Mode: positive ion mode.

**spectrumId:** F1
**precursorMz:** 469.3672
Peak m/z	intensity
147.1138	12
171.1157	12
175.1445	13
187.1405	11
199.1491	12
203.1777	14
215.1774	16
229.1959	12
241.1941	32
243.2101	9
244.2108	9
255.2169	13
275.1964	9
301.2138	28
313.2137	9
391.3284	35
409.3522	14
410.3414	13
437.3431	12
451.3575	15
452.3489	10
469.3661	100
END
Best ion formula, uncertain: C31H49O3+. Eluted at 590 s.

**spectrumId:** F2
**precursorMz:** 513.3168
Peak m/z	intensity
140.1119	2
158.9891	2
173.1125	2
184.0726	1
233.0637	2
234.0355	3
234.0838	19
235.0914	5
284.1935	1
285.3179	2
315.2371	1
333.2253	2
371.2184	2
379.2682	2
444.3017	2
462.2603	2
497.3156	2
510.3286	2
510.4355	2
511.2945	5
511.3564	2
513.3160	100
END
Best ion formula, uncertain: C29H46NaO6+. A better scan would help confirm this. Eluted at 593 s.
Peak formulas, by exact mass: 158.9891 C3H4NaO6+ | 235.0914 C11H16NaO4+ | 333.2253 C17H33O6+ | 513.3160 C29H46NaO6+ precursor

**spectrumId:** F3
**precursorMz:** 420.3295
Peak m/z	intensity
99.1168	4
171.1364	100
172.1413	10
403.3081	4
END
Likely Triethylene glycol bis(2-ethylhexanoate), CCCCC(CC)C(=O)OCCOCCOCCOC(=O)C(CC)CCCC (C22H42O6, [M+NH4]+). Eluted at 596 s.
Ranked candidates for C22H42O6 [M+NH4]+: Triethylene glycol bis(2-ethylhexanoate), CCCCC(CC)C(=O)OCCOCCOCCOC(=O)C(CC)CCCC (77%) | not listed (23%)
Peak formulas, by exact mass: 171.1364 C10H19O2+ from *CCOC(=O)C(CC)CCCC

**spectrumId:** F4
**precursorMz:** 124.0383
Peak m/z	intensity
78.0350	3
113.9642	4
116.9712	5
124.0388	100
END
Composition C6H6NO2+; not identified further. Eluted at 596 s.

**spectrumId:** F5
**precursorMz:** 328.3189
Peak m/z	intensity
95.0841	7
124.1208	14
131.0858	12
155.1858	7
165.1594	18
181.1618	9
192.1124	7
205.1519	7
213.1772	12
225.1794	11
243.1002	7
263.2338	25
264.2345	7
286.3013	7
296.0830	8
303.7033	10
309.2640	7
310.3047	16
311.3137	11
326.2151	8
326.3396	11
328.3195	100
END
Best ion formula, uncertain: C20H42NO2+. Eluted at 597 s.

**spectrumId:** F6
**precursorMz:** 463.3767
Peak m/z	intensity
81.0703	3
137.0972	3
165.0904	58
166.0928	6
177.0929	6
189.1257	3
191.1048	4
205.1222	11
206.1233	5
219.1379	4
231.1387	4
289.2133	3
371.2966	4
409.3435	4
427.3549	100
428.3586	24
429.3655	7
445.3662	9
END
Tentatively Cc1c(C)c2c(c(C)c1O)CCC(C)(CCCC(C)CCCC(C)(O)CCCC(C)(C)O)O2 or a related isomer (C29H50O4, [M+H]+). Likely class: Prenol lipids. Eluted at 604 s.
Ranked candidates for C29H50O4 [M+H]+: Cc1c(C)c2c(c(C)c1O)CCC(C)(CCCC(C)CCCC(C)(O)CCCC(C)(C)O)O2 (37%) | CC1=C(C)C(=O)C(CCC(C)(O)CCCC(C)CCCC(C)CCCC(C)(C)O)=C(C)C1=O (10%) | Cc1c(C)c2c(c(C)c1O)CCC(C)(CCCC(C)CC(O)CC(C)CCCC(C)(C)O)O2 (9%) | Cc1c(C)c2c(c(C)c1O)CC(O)C(C)(CCCC(C)CCCC(C)CCCC(C)CO)O2 (in silico) (4%) | not listed (40%)
Peak formulas, by exact mass: 165.0904 C10H13O2+ | 205.1222 C13H17O2+ | 219.1379 C14H19O2+ | 427.3549 C29H47O2+ (loss of 2 H2O) | 445.3662 C29H49O3+ (loss of H2O)

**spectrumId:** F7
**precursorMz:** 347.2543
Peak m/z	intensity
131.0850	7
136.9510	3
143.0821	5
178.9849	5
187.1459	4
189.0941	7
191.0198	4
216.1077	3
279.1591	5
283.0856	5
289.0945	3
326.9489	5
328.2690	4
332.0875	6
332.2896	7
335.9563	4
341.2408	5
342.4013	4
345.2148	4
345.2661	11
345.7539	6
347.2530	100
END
Best ion formula, uncertain: C20H36NaO3+. A better scan would help confirm this. Eluted at 605 s.

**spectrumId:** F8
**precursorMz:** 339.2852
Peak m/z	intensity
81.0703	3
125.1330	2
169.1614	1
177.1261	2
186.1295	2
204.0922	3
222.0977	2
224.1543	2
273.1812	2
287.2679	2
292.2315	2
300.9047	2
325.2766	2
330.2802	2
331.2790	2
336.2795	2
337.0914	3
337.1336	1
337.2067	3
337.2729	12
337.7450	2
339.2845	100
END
Best ion formula, uncertain: C21H39O3+. A better scan would help confirm this. Eluted at 608 s.

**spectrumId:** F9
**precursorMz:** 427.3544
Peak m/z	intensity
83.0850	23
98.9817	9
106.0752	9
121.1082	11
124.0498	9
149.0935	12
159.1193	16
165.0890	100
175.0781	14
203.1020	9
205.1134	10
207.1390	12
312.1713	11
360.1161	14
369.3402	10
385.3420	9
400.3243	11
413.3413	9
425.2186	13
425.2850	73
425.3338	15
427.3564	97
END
Best ion formula, uncertain: C29H47O2+. Eluted at 610 s.

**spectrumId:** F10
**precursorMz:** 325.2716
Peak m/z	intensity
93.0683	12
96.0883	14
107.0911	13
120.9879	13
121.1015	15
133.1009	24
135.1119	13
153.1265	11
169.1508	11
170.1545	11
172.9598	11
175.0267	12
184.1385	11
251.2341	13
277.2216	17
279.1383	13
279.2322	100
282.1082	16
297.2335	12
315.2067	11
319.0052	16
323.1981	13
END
Best ion formula, uncertain: C20H37O3+. Some main peaks are unassigned, so the spectrum may be mixed. Eluted at 610 s.

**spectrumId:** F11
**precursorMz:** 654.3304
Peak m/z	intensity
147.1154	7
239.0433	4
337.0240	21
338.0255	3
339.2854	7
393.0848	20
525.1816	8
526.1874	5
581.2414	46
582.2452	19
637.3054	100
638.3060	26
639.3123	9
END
Best ion formula, uncertain: C33H54NO8P2+. This spectrum alone may not be enough to confirm it. Eluted at 611 s.
Ranked candidates for C33H50O8P2 [M+NH4]+: CC(C)(C)c1ccc(OP2(=O)OCC3(CO2)COP(=O)(Oc2ccc(C(C)(C)C)cc2C(C)(C)C)OC3)c(C(C)(C)C)c1 (30%) | not listed (70%)
Peak formulas, by exact mass: 147.1154 C11H15+ | 339.2854 C21H39O3+ | 393.0848 C15H23O8P2+ | 581.2414 C29H43O8P2+ (loss of C4H11N) | 637.3054 C33H51O8P2+ (loss of NH3)

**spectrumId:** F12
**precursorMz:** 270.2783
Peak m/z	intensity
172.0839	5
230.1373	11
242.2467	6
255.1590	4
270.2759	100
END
Best ion formula, uncertain: C17H36NO+. Eluted at 616 s.

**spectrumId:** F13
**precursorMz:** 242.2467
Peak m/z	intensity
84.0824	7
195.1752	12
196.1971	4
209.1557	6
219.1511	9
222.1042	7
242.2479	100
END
Best ion formula, uncertain: C15H32NO+. A better scan would help confirm this. Eluted at 616 s.

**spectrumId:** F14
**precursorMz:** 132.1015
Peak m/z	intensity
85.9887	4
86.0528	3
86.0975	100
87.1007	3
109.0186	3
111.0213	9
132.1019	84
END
Composition C6H14NO2+; not identified further. A better scan would help confirm this. Eluted at 617 s.

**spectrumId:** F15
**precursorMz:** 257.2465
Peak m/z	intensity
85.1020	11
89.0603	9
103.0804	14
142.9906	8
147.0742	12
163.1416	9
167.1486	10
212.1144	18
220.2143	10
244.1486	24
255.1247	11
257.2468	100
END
Ion C16H33O2+, likely [M+H]+ of C16H32O2; structure open. Eluted at 617 s.

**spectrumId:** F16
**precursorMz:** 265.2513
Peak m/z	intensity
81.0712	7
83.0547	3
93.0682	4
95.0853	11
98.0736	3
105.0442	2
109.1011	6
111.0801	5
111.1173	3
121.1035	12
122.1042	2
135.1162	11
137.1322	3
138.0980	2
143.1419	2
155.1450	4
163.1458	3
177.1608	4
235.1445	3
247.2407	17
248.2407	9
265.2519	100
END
Composition C18H33O+; not identified further. Eluted at 619 s.

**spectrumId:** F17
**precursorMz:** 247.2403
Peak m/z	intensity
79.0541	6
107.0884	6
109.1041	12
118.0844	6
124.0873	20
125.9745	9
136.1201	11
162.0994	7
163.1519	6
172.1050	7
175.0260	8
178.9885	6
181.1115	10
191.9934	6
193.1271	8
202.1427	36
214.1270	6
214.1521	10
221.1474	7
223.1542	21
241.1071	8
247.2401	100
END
Best ion formula, uncertain: C18H31+. A better scan would help confirm this. Some main peaks are unassigned, so the spectrum may be mixed. Eluted at 621 s.

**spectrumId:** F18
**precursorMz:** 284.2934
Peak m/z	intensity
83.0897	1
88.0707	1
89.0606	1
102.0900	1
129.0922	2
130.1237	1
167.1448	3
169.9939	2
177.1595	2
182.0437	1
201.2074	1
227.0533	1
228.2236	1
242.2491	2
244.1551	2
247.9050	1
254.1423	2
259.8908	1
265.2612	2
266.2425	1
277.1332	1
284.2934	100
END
Best ion formula, uncertain: C18H38NO+. Eluted at 623 s.

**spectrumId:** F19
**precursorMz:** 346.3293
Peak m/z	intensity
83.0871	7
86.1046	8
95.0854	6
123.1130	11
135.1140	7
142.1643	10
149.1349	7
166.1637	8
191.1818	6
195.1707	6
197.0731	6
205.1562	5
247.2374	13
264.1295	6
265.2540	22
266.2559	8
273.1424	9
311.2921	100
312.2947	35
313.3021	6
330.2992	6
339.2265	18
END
Best ion formula, uncertain: C20H44NO3+. Eluted at 624 s.
Ranked candidates for C20H40O3 [M+NH4]+: 3-hydroxyeicosanoate, CCCCCCCCCCCCCCCCCC(O)CC(=O)O (14%) | 2-hydroxybutyl hexadecanoate, CCCCCCCCCCCCCCCC(=O)OCC(O)CC (13%) | omega-hydroxy-3,7,11,15-tetramethyl-hexadecanoate, CC(CO)CCCC(C)CCCC(C)CCCC(C)CC(=O)O (8%) | ethyl 12-hydroxyoctadecanoate, CCCCCCC(O)CCCCCCCCCCC(=O)OCC (8%) | 2-hydroxypropyl heptadecanoate, CCCCCCCCCCCCCCCCC(=O)OCC(C)O (6%) | not listed (51%)
Peak formulas, by exact mass: 95.0854 C7H11+ | 311.2921 C20H39O2+ (loss of H2O + NH3) | 330.2992 C19H40NO3+ (loss of CH4)

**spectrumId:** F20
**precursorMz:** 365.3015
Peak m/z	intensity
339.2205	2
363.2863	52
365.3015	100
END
Composition C21H42NaO3+; not identified further. Another ion of the same compound would help confirm this. Eluted at 628 s.

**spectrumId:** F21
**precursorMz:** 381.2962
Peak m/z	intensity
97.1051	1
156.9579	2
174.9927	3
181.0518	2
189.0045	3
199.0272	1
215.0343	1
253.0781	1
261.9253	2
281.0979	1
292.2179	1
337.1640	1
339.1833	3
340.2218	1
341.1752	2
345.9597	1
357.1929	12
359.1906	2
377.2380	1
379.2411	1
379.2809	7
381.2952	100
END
Best ion formula, uncertain: C21H42NaO4+. A better scan would help confirm this. Eluted at 629 s.

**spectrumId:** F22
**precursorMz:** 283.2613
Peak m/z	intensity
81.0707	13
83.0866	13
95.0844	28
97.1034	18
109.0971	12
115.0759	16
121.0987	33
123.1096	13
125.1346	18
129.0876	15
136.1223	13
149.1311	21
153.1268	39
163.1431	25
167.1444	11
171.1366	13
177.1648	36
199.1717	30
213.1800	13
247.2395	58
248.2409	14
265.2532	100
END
Composition C18H35O2+; not identified further. Eluted at 629 s.

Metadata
Source: Mus musculus
Instrument: maXis
Study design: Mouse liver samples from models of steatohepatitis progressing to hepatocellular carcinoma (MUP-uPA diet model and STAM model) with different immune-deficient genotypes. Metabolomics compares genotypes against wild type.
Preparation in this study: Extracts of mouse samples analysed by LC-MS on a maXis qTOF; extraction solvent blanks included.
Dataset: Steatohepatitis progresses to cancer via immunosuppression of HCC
Tags: HCC, NAFLD, NASH
